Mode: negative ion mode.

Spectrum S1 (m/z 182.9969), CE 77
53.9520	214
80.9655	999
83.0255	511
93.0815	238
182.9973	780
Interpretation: Tentative composition C4H7O6S-. Eluted at 12.5 min.
Assigned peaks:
80.9655 HO3S- (C4H6O3 lost)
182.9973 C4H7O6S- (precursor)

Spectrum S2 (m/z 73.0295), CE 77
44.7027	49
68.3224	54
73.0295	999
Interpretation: Tentative composition C3H5O2-. This scan alone may not settle the call. Eluted at 12.5 min.

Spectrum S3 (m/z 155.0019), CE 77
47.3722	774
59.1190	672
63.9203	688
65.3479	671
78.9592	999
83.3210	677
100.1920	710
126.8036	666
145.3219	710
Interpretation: Tentative composition C3H7O5S-. This scan alone may not settle the call. Some main peaks are unassigned, so the spectrum may be mixed. Eluted at 12.5 min.

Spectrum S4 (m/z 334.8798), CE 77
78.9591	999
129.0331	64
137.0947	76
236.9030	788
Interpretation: Reads as inorganic or metal-containing ion. This scan alone may not settle the call. Eluted at 12.5 min.

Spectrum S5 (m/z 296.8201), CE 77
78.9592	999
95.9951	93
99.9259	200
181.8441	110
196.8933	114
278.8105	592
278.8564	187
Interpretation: Reads as inorganic or metal-containing ion. This scan alone may not settle the call. Eluted at 12.5 min.

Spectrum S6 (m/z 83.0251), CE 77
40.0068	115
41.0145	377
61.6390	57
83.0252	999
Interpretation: C3H3N2O-; most likely C3H4N2O as [M-H]-. No structure assigned. Eluted at 12.5 min.
Candidates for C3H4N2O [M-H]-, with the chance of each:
N-cyanoacetamide, CC(=O)NC#N: 0.17
5-methyl-1,2,4-oxadiazole, Cc1ncno1: 0.04
something else: 0.79

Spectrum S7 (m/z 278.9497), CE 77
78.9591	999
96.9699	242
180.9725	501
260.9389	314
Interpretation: Reads as inorganic or metal-containing ion. Eluted at 12.5 min.

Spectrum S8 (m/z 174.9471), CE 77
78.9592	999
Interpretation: Tentative composition CH4O6PS-. This scan alone may not settle the call. Eluted at 12.5 min.
Assigned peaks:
78.9592 O3P- (CH4O3S lost)

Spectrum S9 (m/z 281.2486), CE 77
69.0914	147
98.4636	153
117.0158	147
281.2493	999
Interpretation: The ion is C18H33O2-. This scan alone may not settle the call. Eluted at 12.5 min.

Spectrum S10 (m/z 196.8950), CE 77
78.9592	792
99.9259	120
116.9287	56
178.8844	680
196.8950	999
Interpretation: Reads as inorganic or metal-containing ion. Eluted at 12.5 min.

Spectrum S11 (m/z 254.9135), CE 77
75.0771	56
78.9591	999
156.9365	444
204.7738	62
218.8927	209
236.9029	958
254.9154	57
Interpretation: Reads as inorganic or metal-containing ion. The spectrum may be mixed. Eluted at 12.5 min.

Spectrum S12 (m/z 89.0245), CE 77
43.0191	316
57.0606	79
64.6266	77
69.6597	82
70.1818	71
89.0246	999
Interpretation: The ion is C3H5O3-. This scan alone may not settle the call. Eluted at 12.5 min.
Assigned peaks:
43.0191 C2H3O- (CH2O2 lost)
89.0246 C3H5O3- (precursor)

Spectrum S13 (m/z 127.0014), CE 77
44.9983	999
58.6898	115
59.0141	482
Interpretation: Likely salt cluster ion: C3H4O4Na-. Eluted at 12.5 min.

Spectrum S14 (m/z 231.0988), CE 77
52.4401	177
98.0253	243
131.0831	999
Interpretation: C9H15N2O5-; most likely C9H16N2O5 as [M-H]-. No structure assigned. Eluted at 12.5 min.
Candidates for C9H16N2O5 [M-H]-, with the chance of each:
N2-Succinyl-ornithine, NCCCC(NC(=O)CCC(=O)O)C(=O)O: 0.41
2-amino-5-(3-carboxypropanoylamino)pentanoic acid, NC(CCCNC(=O)CCC(=O)O)C(=O)O (in silico): 0.03
something else: 0.56
Assigned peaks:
98.0253 C4H4NO2- (C5H11NO3 lost)
131.0831 C5H11N2O2- (C4H4O3 lost)

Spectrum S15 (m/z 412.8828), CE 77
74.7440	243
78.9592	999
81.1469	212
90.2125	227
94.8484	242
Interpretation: Reads as inorganic or metal-containing ion. This scan alone may not settle the call. Eluted at 12.5 min.

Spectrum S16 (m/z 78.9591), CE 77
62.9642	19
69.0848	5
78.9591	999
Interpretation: Tentative composition CClO2-. This scan alone may not settle the call. Eluted at 12.6 min.

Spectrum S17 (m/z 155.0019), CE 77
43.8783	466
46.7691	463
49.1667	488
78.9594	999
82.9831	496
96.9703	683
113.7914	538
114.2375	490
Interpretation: Tentative composition C3H7O5S-. This scan alone may not settle the call. Some main peaks are unassigned, so the spectrum may be mixed. Eluted at 12.6 min.

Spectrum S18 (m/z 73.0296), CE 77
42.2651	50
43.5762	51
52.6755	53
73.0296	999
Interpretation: The ion is C3H5O2-. This scan alone may not settle the call. Eluted at 12.6 min.

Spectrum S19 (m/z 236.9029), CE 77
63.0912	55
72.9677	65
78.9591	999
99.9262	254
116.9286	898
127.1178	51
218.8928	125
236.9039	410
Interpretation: Reads as inorganic or metal-containing ion. The spectrum may be mixed. Eluted at 12.6 min.

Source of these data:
Sample origin: Escherichia coli
Instrument: Thermo Orbitrap Exploris 240
Preparation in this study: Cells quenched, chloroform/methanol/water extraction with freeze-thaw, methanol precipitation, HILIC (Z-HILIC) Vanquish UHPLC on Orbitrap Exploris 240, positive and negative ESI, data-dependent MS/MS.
Run details: material: bacterial cell pellet; time: 2 h; treatment: untreated growth control; strain: clinical isolate; sample source: E coli bacteria medium supernatant
Title: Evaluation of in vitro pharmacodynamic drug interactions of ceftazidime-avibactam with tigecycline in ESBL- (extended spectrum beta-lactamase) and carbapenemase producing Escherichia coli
